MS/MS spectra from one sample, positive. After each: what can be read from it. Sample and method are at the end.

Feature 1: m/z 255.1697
72.0813 3
86.0973 8 <C5H12N+>
114.0919 44 <C6H12NO+>
135.0921 15 <C8H11N2+>
147.0916 6
149.1080 9 <C9H13N2+>
151.0869 4 <C8H11N2O+>
156.1387 34 <C9H18NO+ loss of C4H5NO2>
159.0928 7 <C10H11N2+ loss of C3H12O3>
165.1032 10 <C9H13N2O+ loss of C4H10O2>
166.0503 6
167.0542 9
177.1028 93 <C10H13N2O+ loss of C3H10O2>
178.1068 5
195.0843 5
195.1134 57 <C10H15N2O2+ loss of C3H8O>
196.1166 3
213.1240 18 <C10H17N2O3+ loss of C3H6>
219.1508 8 <C13H19N2O+ loss of 2 H2O>
227.0716 6
227.1761 14 <C12H23N2O2+ loss of CO>
228.1023 4
232.0855 5
237.1243 66
237.1597 6
249.0912 4
250.0954 19
255.1708 100 <C13H23N2O3+ (precursor)>
Interpretation: Tentative composition C13H23N2O3+. Confidence 0.82. Retention 561 s.

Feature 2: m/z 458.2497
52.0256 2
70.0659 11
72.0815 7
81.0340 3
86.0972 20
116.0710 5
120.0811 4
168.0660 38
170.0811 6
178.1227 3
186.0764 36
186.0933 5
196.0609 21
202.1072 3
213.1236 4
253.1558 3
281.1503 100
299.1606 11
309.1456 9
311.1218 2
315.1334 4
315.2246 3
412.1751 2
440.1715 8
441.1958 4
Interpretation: Small ions: 168.0660 C8H10NO3+, 116.0710 C5H10NO2+, 86.0972 C5H12N+, 72.0815 C4H10N+, 70.0659 C4H8N+. No formula scored well. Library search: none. Retention 562 s.

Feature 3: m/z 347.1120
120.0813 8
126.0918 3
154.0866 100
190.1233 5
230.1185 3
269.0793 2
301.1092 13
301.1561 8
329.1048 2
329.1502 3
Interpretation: Precursor loses CH2O2 to 301.1092. Small ions: 154.0866 C8H12NO2+, 120.0813 C8H10N+. No formula scored well. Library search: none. Retention 561 s.

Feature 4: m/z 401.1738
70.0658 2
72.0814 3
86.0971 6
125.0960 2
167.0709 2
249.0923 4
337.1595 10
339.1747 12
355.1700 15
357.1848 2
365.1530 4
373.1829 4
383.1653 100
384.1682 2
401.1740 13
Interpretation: Precursor loses H2O to 383.1653, CH2O2 to 355.1700. Candidate ion formulas, none certain: C18H29N2O6S+, score 0.76. Top candidate: [M+H]+ of C18H28N2O6S. Under C18H29N2O6S+: fragment formulas: 383.1653 C18H27N2O5S+, 355.1700 C17H27N2O4S+, 339.1747 C17H27N2O3S+, 337.1595 C17H25N2O3S+, 86.0971 C5H12N+. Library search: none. Retention 561 s.

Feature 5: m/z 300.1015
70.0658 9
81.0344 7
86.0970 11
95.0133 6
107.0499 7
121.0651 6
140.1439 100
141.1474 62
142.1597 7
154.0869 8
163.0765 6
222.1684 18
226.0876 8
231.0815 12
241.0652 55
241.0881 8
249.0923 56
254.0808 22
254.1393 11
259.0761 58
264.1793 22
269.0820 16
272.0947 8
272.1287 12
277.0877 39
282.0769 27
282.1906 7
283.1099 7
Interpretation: Small ions: 154.0869 C8H12NO2+, 140.1439 C9H18N+, 121.0651 C8H9O+, 107.0499 C7H7O+, 95.0133 C5H3O2+, 86.0970 C5H12N+, 81.0344 C5H5O+, 70.0658 C4H8N+. No formula scored well. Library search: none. Retention 563 s.

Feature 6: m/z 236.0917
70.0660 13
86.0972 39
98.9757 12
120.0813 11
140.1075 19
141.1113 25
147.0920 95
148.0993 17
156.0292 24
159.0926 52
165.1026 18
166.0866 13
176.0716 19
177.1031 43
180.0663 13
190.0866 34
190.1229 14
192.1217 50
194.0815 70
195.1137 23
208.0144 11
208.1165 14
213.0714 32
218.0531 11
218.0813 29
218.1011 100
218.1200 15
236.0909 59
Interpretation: Composition C12H14NO4+; not identified further. This scan alone may not settle the call. Retention 561 s.

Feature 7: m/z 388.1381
70.0659 34 <C4H8N+>
72.0813 11 <C4H10N+>
81.0340 12 <C5H5O+>
84.0812 6 <C5H10N+>
86.0971 100 <C5H12N+>
115.9662 5
116.0704 8 <C5H10NO2+>
120.0807 18 <C8H10N+>
121.0284 5 <C7H5O2+>
126.0551 14 <C6H8NO2+>
142.0509 4 <C6H8NO3+>
149.8831 4
162.0914 6 <C10H12NO+>
177.0550 6 <C10H9O3+>
180.1019 8 <C10H14NO2+>
181.0972 8
209.0926 6
245.1310 8
256.0965 21
274.1083 10 <C15H16NO4+>
285.1232 14
303.1025 7
319.0728 18
327.1666 22
342.1356 13 <C19H20NO5+ loss of CH2O2>
370.1277 20
370.1826 41
Interpretation: Tentative composition C20H22NO7+. Confidence 0.56. Retention 561 s.

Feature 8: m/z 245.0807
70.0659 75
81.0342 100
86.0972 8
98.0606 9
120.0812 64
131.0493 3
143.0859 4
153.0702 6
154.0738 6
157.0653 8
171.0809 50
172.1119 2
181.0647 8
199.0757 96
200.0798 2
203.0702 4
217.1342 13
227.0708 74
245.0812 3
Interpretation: Precursor loses H2O to 227.0708, CH2O2 to 199.0757, C2H2O3 to 171.0809. Small ions: 98.0606 C5H8NO+, 86.0972 C5H12N+, 81.0342 C5H5O+, 70.0659 C4H8N+. No formula scored well. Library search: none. Retention 563 s.

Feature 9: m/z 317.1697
69.0706 8 <C5H9+>
70.0659 17 <C4H8N+>
81.0342 11 <C5H5O+>
86.0972 100 <C5H12N+>
95.0498 7 <C6H7O+>
132.1022 31 <C6H14NO2+>
152.0712 5 <C8H10NO2+>
158.0817 12 <C7H12NO3+>
164.1075 8 <C10H14NO+>
165.1035 8 <C9H13N2O+>
170.0607 9 <C11H8NO+>
189.0556 9 <C11H9O3+>
192.1027 6 <C11H14NO2+>
214.0869 8 <C13H12NO2+>
221.7437 6
231.1131 6 <C13H15N2O2+ loss of CH10O4>
253.1210 5
257.0799 5
258.0765 7
271.1019 6
271.1439 6
272.0935 9
275.1283 27
289.1560 8
299.1020 10
299.1353 12
300.0877 8
300.1257 10
Interpretation: Tentative composition C14H25N2O6+. This scan alone may not settle the call. Confidence 0.79. Retention 561 s.

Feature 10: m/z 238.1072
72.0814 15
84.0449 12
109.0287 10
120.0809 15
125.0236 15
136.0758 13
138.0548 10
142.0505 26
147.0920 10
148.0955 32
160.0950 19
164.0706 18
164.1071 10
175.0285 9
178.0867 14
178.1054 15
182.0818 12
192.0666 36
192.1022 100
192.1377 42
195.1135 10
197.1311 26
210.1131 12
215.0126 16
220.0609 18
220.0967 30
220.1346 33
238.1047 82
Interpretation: Precursor loses H2O to 220.0967, CH2O2 to 192.1022, C2H6O to 192.0666, C2H4O2 to 178.0867. Small ions: 147.0920 C9H11N2+, 142.0505 C6H8NO3+, 125.0236 C6H5O3+, 120.0809 C8H10N+, 109.0287 C6H5O2+, 84.0449 C4H6NO+, 72.0814 C4H10N+. No formula scored well. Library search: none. Retention 562 s.

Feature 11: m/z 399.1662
70.0658 13 <C4H8N+>
72.0817 8 <C4H10N+>
86.0971 12 <C5H12N+>
97.0291 5 <C5H5O2+>
137.0605 5 <C8H9O2+>
151.0874 5 <C8H11N2O+>
193.0978 4 <C10H13N2O2+>
199.0875 5 <C12H11N2O+>
206.0814 4
209.0721 8 <C13H9N2O+>
210.0928 5 <C14H12NO+>
211.0837 8 <C8H11N4O3+>
211.1087 5 <C10H15N2O3+>
213.1599 4
227.0823 42 <C13H11N2O2+>
229.0931 52
229.1172 5
247.1031 25
252.1059 4
264.1157 11 <C18H16O2+•>
282.1245 100 <C16H16N3O2+>
282.1601 5
292.1096 4 <C17H14N3O2+>
310.1204 6 <C17H16N3O3+ loss of C3H7NO2>
363.1352 5
371.1778 7
381.1780 86
382.1806 5
Interpretation: C20H23N4O5+; most likely C20H22N4O5 as [M+H]+. No structure assigned. Confidence 0.76. Retention 561 s.

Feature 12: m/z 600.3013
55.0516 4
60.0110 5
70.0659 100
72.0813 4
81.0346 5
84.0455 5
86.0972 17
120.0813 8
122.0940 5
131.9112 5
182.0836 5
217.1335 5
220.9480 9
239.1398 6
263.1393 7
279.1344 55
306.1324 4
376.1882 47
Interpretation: Small ions: 120.0813 C8H10N+, 86.0972 C5H12N+, 70.0659 C4H8N+. No formula scored well. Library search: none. Retention 562 s.

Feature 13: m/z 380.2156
70.0658 15 <C4H8N+>
72.0817 27 <C4H10N+>
81.0341 6 <C5H5O+>
86.0975 14 <C5H12N+>
110.0719 20 <C5H8N3+>
116.0711 11 <C5H10NO2+>
120.0810 6 <C8H10N+>
138.0927 5 <C8H12NO+>
140.1073 16 <C8H14NO+>
154.0484 10 <C5H9NNaO3+>
154.0854 4 <C6H13NNaO2+>
156.0770 26 <C6H10N3O2+>
166.0872 7 <C9H12NO2+>
177.0555 6 <C10H9O3+>
179.0707 9 <C10H11O3+>
221.1286 10 <C12H17N2O2+>
237.1613 11 <C13H21N2O2+>
249.1232 5
263.1373 4 <C12H20N2NaO3+>
263.1736 7 <C13H24N2NaO2+>
267.1322 76 <C11H20N2NaO4+>
281.1482 49 <C12H22N2NaO4+ loss of C5H9NO>
309.1787 20 <C14H26N2NaO4+ loss of C3H5NO>
323.1424 5
334.1102 6
335.1161 4
362.2340 38
380.2154 100 <C17H31N3NaO5+ (precursor)>
Interpretation: Tentative composition C17H31N3NaO5+. This ion alone may not settle the call. Confidence 0.75. Retention 562 s.

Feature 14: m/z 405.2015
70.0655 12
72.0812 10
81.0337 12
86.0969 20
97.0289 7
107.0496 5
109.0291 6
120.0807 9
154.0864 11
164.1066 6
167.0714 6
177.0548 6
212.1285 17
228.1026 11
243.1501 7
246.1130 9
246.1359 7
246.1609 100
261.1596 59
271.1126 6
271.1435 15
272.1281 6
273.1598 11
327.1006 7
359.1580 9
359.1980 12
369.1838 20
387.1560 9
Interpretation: Tentative composition C21H29N2O6+. This ion alone may not settle the call. Retention 562 s.

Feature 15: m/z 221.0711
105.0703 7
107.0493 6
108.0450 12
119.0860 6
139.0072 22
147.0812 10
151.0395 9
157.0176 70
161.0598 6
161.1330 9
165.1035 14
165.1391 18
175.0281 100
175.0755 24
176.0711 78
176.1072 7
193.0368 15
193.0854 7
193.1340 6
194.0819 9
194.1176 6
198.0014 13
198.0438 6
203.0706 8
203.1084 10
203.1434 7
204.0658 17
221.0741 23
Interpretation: Small ions: 119.0860 C9H11+, 107.0493 C7H7O+, 105.0703 C8H9+. No formula scored well. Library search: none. Retention 561 s.

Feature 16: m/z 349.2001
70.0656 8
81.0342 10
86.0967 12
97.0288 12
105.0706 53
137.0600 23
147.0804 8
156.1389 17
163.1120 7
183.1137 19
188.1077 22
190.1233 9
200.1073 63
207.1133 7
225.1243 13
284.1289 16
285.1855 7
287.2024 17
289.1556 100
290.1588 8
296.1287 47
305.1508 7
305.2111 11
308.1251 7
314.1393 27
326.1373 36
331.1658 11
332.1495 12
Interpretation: Precursor loses CO2 to 305.2111. Small ions: 156.1389 C9H18NO+, 105.0706 C8H9+, 97.0288 C5H5O2+, 86.0967 C5H12N+, 81.0342 C5H5O+, 70.0656 C4H8N+. No formula scored well. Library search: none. Retention 562 s.

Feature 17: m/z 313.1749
81.0342 9 <C5H5O+>
86.0972 19 <C5H12N+>
97.0291 42 <C5H5O2+>
109.0289 8 <C6H5O2+>
151.0396 10 <C8H7O3+>
154.0867 39 <C8H12NO2+>
156.1389 37 <C9H18NO+>
186.0766 6 <C8H12NO4+>
187.0757 6 <C12H11O2+>
188.1074 17 <C12H14NO+>
200.1075 100 <C13H14NO+>
203.0710 21 <C12H11O3+>
227.1028 9 <C10H15N2O4+ loss of C5H10O>
229.0872 7
239.1167 6
249.0915 9
267.1052 8
267.1365 9
267.1708 12 <C14H23N2O3+ loss of CH2O2>
268.0984 7
271.0975 17
272.1081 72
284.1282 9
290.1195 22
295.1294 28
295.1665 12 <C15H23N2O4+ loss of H2O>
296.0928 7
296.1300 21
Interpretation: Tentative composition C15H25N2O5+. This scan alone may not settle the call. Confidence 0.63. Retention 561 s.

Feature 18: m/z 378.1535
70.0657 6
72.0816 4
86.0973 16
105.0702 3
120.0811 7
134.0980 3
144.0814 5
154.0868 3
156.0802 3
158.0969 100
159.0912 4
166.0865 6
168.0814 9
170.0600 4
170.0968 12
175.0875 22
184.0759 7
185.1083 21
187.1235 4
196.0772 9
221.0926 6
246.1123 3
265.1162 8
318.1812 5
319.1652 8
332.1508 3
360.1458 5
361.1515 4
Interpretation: Small ions: 170.0968 C12H12N+, 158.0969 C11H12N+, 120.0811 C8H10N+, 86.0973 C5H12N+, 70.0657 C4H8N+. No formula scored well. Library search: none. Retention 563 s.

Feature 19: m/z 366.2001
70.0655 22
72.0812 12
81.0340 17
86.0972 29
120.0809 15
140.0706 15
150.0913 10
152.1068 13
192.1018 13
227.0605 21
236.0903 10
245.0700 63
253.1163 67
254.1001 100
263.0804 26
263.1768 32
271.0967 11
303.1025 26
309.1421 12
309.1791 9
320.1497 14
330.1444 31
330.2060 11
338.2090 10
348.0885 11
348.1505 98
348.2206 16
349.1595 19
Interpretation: Small ions: 120.0809 C8H10N+, 86.0972 C5H12N+, 81.0340 C5H5O+, 72.0812 C4H10N+, 70.0655 C4H8N+. No formula scored well. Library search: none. Retention 562 s.

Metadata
Source given for the study: cereal vinegar sediment (food)
Instrument: Q Exactive HF-X
Extract: 80% methanol
Method: positive mode, HSS T3, Q Exactive HF-X
Material: cereal vinegar sediment
Study: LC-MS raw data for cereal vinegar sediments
